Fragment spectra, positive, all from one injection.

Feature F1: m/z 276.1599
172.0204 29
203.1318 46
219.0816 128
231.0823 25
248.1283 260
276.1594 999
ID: Likely formula C16H21NO3 ([M+H]+, ion C16H22NO3+). (p = 0.77). Observed at 1.3 min.
Peak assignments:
276.1594 C16H22NO3+ (precursor)
248.1283 C14H18NO3+
203.1318 C13H17NO+•

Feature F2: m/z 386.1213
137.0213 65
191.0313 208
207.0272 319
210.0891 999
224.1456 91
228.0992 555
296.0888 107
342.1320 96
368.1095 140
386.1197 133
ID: Tentative composition C18H21NNaO7+. (p = 0.71). Observed at 1.5 min.
Peak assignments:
386.1197 C18H21NNaO7+ (precursor)
342.1320 C17H21NNaO5+
296.0888 C14H16O7+•
228.0992 C12H15NNaO2+
210.0891 C12H13NNaO+
207.0272 C8H8NaO5+
191.0313 C8H8NaO4+
137.0213 C5H6NaO3+

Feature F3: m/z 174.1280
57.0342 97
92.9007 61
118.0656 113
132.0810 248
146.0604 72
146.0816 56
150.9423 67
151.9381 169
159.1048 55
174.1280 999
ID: The ion is C12H16N+. This scan alone may not settle the call. Observed at 1.1 min.

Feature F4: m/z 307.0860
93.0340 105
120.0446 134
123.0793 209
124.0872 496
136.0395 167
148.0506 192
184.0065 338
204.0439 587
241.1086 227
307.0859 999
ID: [M+H]+ of C13H14N4O3S, probably Cc1cc(C)nc(NS(=O)(=O)c2ccc(NC=O)cc2)n1. Class: Benzene and substituted derivatives. (p = 0.73). Observed at 1.5 min.
Candidates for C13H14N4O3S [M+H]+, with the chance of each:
73% Cc1cc(C)nc(NS(=O)(=O)c2ccc(NC=O)cc2)n1
27% not listed
Peak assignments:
307.0859 C13H15N4O3S+ (precursor)
241.1086 C13H13N4O+
204.0439 C6H10N3O3S+
184.0065 C7H6NO3S+
148.0506 C7H6N3O+
136.0395 C7H6NO2+
124.0872 C6H10N3+
123.0793 C6H9N3+•
120.0446 C7H6NO+
93.0340 C6H5O+

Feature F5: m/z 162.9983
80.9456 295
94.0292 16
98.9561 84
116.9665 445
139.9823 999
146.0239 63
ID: Likely inorganic or metal-containing ion. (p = 0.80). Observed at 1.4 min.

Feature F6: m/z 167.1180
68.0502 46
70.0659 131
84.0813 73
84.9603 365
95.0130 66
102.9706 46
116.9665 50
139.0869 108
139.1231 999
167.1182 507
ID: Tentative composition C9H15N2O+. (p = 0.77). Observed at 1.5 min.
Peak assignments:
167.1182 C9H15N2O+ (precursor)
139.1231 C8H15N2+
139.0869 C7H11N2O+
84.0813 C5H10N+
70.0659 C4H8N+
68.0502 C4H6N+

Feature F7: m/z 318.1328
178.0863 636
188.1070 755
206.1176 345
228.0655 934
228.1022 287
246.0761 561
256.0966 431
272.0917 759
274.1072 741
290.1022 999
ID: Mass differences fit C2H4 to 290.1022, C2H6O to 272.0917. Observed at 1.5 min.

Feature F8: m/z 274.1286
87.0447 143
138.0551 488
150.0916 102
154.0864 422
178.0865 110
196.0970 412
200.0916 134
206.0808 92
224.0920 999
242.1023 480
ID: Likely formula C12H19NO6 ([M+H]+, ion C12H20NO6+). Class: Carboxylic acids and derivatives. (p = 0.87). Observed at 1.3 min.
Peak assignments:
242.1023 C11H16NO5+
224.0920 C11H14NO4+
206.0808 C11H12NO3+
200.0916 C9H14NO4+
196.0970 C10H14NO3+
178.0865 C10H12NO2+
154.0864 C8H12NO2+
150.0916 C9H12NO+
138.0551 C7H8NO2+
87.0447 C4H7O2+

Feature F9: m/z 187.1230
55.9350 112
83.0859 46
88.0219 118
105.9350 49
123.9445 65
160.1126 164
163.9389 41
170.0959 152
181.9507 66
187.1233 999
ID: Tentative composition C12H15N2+. Observed at 1.3 min.

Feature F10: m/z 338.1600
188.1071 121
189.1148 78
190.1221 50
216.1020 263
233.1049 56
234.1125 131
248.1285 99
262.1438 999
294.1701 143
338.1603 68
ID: Tentative composition C17H24NO6+. (p = 0.85). Observed at 1.2 min.
Peak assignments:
338.1603 C17H24NO6+ (precursor)
294.1701 C16H24NO4+
262.1438 C15H20NO3+
248.1285 C14H18NO3+
234.1125 C13H16NO3+
216.1020 C13H14NO2+
190.1221 C12H16NO+
188.1071 C12H14NO+

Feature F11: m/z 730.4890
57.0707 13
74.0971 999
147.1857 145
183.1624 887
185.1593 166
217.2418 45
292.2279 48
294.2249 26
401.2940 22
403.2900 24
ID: Low-mass fragments fit 74.0971 C4H12N+. Ranked ion formulas (unconfirmed): C42H68NO9+ (60% of fragment height). Observed at 1.2 min.

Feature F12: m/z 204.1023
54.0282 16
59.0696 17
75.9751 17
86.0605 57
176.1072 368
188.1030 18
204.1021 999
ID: Tentative composition C12H14NO2+. (p = 0.83). Observed at 1.1 min.
Peak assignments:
204.1021 C12H14NO2+ (precursor)
176.1072 C11H14NO+
86.0605 C4H8NO+

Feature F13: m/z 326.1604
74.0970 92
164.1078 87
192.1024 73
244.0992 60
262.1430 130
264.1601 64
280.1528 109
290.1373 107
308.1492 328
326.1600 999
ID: Likely formula C16H23NO6 ([M+H]+, ion C16H24NO6+). (p = 0.82). Observed at 1.0 min.
Peak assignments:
326.1600 C16H24NO6+ (precursor)
308.1492 C16H22NO5+
264.1601 C15H22NO3+
192.1024 C11H14NO2+
164.1078 C10H14NO+
74.0970 C4H12N+

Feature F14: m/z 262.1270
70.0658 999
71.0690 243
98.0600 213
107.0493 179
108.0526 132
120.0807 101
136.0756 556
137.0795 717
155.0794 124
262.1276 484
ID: Likely cyclo(tyrosyl-prolyl), O=C1NC(Cc2ccc(O)cc2)C(=O)N2CCCC12 or a close isomer (C14H16N2O3, [M+H]+). Class: Carboxylic acids and derivatives. What was isolated is the M+1 isotope of that ion. (p = 0.87). Observed at 1.5 min.

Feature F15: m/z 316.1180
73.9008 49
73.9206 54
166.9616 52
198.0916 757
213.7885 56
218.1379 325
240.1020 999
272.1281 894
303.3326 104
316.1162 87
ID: Tentative composition C17H18NO5+. (p = 0.52). Observed at 1.4 min.
Peak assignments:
316.1162 C17H18NO5+ (precursor)
272.1281 C16H18NO3+
240.1020 C15H14NO2+
198.0916 C13H12NO+

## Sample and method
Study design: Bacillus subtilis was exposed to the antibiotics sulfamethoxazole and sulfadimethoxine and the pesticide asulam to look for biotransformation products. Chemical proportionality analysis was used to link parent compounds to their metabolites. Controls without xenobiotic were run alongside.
Run details: run type: pooled QC
Project: ChemProp2-Xenobiotic Metabolism
Keywords: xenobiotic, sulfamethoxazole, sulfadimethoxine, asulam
